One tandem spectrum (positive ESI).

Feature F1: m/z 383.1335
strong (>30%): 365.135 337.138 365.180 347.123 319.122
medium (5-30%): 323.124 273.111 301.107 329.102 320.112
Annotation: Best ion formula, uncertain: C18H23O9+. The call may need more than this one scan. Observed at 3.1 min.

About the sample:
Source given for the study: environmental samples
MS platform: LTQ Orbitrap Elite
Run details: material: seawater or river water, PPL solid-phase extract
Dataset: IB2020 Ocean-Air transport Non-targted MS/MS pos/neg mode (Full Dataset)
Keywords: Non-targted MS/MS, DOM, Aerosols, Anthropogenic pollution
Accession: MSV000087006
